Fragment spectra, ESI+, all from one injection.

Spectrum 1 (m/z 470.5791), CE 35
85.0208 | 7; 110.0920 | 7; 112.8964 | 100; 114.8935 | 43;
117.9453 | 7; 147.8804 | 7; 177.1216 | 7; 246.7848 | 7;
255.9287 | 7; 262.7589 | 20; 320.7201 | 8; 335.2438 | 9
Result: Reads as inorganic or metal-containing ion. (p = 0.80). Elutes at 21.9 min.

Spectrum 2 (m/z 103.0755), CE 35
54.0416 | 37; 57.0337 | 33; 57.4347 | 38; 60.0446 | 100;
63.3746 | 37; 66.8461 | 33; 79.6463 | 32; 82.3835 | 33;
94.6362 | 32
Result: Likely formula C5H10O2 ([M+H]+, ion C5H11O2+). Some main peaks are unassigned, so the spectrum may be mixed. Elutes at 21.9 min.

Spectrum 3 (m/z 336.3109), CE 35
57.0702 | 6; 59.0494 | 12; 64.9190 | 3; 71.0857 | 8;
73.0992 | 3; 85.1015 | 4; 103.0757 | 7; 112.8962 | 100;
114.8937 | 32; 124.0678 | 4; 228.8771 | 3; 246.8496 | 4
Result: Tentative composition C18H42NO4+. Some main peaks are unassigned, so the spectrum may be mixed. The spectrum may be mixed. Elutes at 21.9 min.

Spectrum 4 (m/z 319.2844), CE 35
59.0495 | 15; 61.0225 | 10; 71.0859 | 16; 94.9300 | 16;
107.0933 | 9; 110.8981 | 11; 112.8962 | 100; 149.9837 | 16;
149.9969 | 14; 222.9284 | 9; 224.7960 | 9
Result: Not annotated. The spectrum may be mixed. Elutes at 21.9 min.

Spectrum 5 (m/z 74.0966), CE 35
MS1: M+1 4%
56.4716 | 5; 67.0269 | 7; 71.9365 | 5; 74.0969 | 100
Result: Tentative composition C4H12N+. Possibly formed in the source. Elutes at 21.9 min.

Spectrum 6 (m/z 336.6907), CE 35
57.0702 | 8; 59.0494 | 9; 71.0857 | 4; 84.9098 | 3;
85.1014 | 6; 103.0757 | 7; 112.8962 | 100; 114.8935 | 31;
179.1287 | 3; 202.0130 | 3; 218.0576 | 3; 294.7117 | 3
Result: Reads as inorganic or metal-containing ion. (p = 0.80). Elutes at 21.9 min.

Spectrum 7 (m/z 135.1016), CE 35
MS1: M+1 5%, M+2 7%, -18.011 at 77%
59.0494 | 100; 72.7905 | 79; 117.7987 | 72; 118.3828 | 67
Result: Composition C6H15O3+; not identified further. This scan alone may not settle the call. Some main peaks are unassigned, so the spectrum may be mixed. Elutes at 21.9 min.

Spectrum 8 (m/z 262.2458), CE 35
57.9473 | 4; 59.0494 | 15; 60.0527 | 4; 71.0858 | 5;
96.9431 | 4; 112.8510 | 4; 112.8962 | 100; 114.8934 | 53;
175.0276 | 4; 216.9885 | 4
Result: Composition C15H33O3+; not identified further. The selected precursor is its M+1 isotope peak. The spectrum may be mixed. Elutes at 21.9 min.

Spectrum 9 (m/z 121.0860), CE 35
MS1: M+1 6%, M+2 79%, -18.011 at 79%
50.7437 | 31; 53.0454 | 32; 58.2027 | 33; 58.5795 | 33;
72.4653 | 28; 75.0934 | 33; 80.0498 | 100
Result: Tentative composition C5H13O3+. Some main peaks are unassigned, so the spectrum may be mixed. Elutes at 21.9 min.

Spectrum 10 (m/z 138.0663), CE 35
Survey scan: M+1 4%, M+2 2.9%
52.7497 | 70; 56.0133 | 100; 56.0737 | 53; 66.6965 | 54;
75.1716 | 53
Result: Composition C6H8N3O+; not identified further. This scan alone may not settle the call. Some main peaks are unassigned, so the spectrum may be mixed. Elutes at 22.0 min.

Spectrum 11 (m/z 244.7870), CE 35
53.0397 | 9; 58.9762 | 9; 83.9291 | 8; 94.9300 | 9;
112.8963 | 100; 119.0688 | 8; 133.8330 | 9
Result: Reads as inorganic or metal-containing ion. This scan alone may not settle the call. (p = 0.78). Elutes at 22.0 min.

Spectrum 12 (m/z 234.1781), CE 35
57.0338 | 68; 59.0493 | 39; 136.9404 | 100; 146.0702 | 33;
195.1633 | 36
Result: Tentative composition C12H25O4+. The selected precursor is its M+1 isotope peak. The spectrum may be mixed. Elutes at 22.0 min.

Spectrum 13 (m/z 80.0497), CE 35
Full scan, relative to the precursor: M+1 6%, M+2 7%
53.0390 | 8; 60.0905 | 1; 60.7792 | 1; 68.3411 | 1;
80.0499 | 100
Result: Composition C5H6N+; not identified further. This scan alone may not settle the call. (p = 0.98). Elutes at 22.0 min.
Peaks: 80.0499 C5H6N+ precursor | 53.0390 C4H5+ loss of HCN

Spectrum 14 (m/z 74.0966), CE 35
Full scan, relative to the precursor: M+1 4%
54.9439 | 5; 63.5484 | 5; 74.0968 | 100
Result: Composition C4H12N+; not identified further. This scan alone may not settle the call. Elutes at 22.0 min.

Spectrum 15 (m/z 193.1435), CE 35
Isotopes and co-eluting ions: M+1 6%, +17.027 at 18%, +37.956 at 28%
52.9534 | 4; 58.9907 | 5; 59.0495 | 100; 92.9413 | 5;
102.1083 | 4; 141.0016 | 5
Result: Tentative composition C9H21O4+. (p = 0.88). Elutes at 22.0 min.
Peaks: 59.0495 C3H7O+

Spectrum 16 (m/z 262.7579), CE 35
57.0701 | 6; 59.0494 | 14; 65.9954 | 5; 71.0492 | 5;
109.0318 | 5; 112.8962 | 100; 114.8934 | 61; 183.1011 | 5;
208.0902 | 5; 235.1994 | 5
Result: Unassigned. Elutes at 22.0 min.

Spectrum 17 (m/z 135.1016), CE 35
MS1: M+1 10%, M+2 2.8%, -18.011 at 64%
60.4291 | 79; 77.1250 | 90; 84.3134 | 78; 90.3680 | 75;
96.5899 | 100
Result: Composition C6H15O3+; not identified further. This scan alone may not settle the call. Some main peaks are unassigned, so the spectrum may be mixed. Elutes at 22.0 min.

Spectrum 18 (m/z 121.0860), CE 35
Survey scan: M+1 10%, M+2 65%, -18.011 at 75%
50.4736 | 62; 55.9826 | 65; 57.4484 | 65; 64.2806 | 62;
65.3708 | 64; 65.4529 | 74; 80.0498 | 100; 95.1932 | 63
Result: Tentative composition C5H13O3+. This scan alone may not settle the call. Some main peaks are unassigned, so the spectrum may be mixed. Elutes at 22.0 min.

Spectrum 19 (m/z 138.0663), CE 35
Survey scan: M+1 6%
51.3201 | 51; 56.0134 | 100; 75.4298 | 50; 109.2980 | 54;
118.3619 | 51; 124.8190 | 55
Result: Composition C6H8N3O+; not identified further. This scan alone may not settle the call. Some main peaks are unassigned, so the spectrum may be mixed. Elutes at 22.1 min.

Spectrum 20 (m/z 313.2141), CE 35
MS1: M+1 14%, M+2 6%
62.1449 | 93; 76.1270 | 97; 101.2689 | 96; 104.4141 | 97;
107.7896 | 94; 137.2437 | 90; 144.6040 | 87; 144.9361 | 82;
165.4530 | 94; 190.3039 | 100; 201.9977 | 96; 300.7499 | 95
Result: Composition C16H34KO3+; not identified further. This ion alone may not settle the call. Some main peaks are unassigned, so the spectrum may be mixed. Elutes at 22.1 min.

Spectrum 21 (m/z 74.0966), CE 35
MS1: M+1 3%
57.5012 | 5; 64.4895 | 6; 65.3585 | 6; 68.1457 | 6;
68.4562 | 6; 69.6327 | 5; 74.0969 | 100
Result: Composition C4H12N+; not identified further. This scan alone may not settle the call. Elutes at 22.1 min.

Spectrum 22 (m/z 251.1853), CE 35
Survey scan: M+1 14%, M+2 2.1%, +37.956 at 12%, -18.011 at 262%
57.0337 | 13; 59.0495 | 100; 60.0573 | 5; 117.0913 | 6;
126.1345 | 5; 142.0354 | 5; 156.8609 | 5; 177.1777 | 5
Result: Tentatively Tetrapropylene glycol, CC(O)COC(C)COC(C)COC(C)CO or a related isomer (C12H26O5, [M+H]+). Likely class: Organooxygen compounds. (p = 0.51). Elutes at 22.1 min.
Possible structures for C12H26O5 [M+H]+ (probability): 32% Tetrapropylene glycol, CC(O)COC(C)COC(C)COC(C)CO | 7% CC(O)COCC(C)OC(C)COCC(C)O | 6% 1-[2-[2-(2-hydroxypropoxy)propoxy]propoxy]propan-2-ol, CC(O)COCC(C)OCC(C)OCC(C)O | 4% 3-[3-[3-(3-hydroxypropoxy)propoxy]propoxy]propan-1-ol, OCCCOCCCOCCCOCCCO | 51% not listed
Peaks: 117.0913 C6H13O2+ | 59.0495 C3H7O+ | 57.0337 C3H5O+

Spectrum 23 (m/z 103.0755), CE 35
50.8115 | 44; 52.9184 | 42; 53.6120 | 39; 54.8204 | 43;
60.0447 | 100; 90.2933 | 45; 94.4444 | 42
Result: Tentative composition C5H11O2+. Possibly formed in the source. Some main peaks are unassigned, so the spectrum may be mixed. Elutes at 22.1 min.

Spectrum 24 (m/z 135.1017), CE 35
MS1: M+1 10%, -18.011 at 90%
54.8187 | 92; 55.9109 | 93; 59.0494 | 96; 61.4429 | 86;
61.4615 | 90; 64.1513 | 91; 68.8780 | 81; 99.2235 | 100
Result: Composition C6H15O3+; not identified further. This scan alone may not settle the call. Some main peaks are unassigned, so the spectrum may be mixed. Elutes at 22.1 min.

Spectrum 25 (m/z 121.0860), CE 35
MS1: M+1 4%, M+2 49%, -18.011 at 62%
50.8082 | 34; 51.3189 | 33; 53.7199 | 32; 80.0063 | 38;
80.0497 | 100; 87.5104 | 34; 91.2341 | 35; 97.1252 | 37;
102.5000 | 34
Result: Likely formula C5H12O3 ([M+H]+, ion C5H13O3+). Some main peaks are unassigned, so the spectrum may be mixed. Elutes at 22.1 min.

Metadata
Organism or sample type: Vibrio cholerae
Acquired on: Thermo Fusion Orbitrap
Study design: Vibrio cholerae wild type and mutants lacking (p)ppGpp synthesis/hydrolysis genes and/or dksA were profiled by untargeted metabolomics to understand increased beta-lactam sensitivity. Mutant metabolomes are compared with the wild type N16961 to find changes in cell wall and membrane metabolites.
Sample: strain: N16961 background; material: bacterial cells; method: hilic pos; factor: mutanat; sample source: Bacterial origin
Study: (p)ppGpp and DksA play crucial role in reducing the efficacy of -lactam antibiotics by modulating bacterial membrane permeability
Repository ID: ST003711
